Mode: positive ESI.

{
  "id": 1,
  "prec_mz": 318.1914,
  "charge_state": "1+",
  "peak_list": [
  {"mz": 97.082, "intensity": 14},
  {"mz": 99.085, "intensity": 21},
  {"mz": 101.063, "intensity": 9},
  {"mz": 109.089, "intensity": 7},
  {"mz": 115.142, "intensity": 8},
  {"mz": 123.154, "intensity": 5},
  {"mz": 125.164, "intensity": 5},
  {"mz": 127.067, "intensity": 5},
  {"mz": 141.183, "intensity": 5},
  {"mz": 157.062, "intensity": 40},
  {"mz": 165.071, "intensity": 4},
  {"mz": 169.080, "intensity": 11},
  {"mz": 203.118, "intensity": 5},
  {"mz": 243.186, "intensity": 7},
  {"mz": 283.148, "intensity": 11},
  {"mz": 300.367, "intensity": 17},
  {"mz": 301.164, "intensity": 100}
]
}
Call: Ion formula C15H28NO6+; adduct and structure open. This scan alone may not settle the call. Retention time: 545 s.

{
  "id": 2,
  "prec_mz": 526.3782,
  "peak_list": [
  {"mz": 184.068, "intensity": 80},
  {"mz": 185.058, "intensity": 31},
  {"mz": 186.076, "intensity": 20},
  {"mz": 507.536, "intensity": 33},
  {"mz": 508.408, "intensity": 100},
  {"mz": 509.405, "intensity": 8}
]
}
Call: Tentative composition C26H55NO7P+. The selected precursor is its M+2 isotope peak. Retention time: 530 s.

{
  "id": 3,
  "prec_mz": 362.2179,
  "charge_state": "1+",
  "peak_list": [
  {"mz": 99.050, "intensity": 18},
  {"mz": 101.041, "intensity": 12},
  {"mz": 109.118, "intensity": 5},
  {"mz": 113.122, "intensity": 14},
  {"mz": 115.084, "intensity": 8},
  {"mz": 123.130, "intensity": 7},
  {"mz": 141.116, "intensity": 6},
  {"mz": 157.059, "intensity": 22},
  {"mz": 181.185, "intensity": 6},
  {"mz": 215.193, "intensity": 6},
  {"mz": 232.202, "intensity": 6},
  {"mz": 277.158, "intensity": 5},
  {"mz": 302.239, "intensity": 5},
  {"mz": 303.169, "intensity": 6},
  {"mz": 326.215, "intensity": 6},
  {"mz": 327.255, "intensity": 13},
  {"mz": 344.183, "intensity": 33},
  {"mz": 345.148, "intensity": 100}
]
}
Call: Ion formula C17H32NO7+; adduct and structure open. This scan alone may not settle the call. Retention time: 544 s.

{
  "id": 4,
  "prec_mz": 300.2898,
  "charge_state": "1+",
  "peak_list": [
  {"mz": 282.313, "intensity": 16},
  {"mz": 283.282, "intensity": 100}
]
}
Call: Ion formula C18H38NO2+; adduct and structure open. Much of the strong signal is not assigned to this ion. Retention time: 547 s.

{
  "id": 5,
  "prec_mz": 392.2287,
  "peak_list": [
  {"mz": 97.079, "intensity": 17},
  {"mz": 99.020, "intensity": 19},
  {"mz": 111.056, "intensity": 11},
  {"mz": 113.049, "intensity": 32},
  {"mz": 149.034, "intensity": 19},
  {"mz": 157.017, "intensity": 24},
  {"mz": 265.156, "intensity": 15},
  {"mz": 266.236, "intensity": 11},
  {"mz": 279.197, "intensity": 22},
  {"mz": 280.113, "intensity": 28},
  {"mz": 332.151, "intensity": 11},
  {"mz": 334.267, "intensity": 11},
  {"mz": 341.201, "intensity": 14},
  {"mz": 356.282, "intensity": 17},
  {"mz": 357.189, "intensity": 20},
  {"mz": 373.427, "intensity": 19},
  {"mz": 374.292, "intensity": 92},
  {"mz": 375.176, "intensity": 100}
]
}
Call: Tentative composition C18H34NO8+. This scan alone may not settle the call. Retention time: 537 s.

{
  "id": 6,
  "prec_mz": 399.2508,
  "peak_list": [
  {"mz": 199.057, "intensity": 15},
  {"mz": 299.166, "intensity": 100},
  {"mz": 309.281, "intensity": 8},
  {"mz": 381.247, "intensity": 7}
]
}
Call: Ion formula C18H40O7P+; adduct and structure open. This scan alone may not settle the call. Much of the strong signal is not assigned to this ion. Retention time: 548 s.

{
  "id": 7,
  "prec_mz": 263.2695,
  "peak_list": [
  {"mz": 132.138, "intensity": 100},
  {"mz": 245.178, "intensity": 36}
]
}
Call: Tentative composition C14H35N2O2+. This scan alone may not settle the call. Confidence 0.73. Retention time: 531 s.
Fragment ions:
- 132.138 = C7H18NO+

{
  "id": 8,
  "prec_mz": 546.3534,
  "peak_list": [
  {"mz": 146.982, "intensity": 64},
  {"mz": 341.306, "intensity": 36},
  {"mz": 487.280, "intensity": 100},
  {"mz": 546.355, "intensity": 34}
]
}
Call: Probably LPC 18:0, C26H54NO7P, as [M+Na]+. Confidence 0.74. Retention time: 529 s.
Fragment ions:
- 146.982 = C2H5NaO4P+
- 341.306 = C21H41O3+
- 487.280 = C23H45NaO7P+
- 546.355 = C26H54NNaO7P+ precursor

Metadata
Sample origin: Homo sapiens
MS platform: LTQ Velos ETD
Study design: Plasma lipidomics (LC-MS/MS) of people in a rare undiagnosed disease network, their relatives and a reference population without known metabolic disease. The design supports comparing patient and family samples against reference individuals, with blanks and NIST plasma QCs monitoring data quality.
Sample: clinical group: undiagnosed disease network participant (proband or relative); method: LC-MS/MS lipidomics positive mode; material: blood plasma
Data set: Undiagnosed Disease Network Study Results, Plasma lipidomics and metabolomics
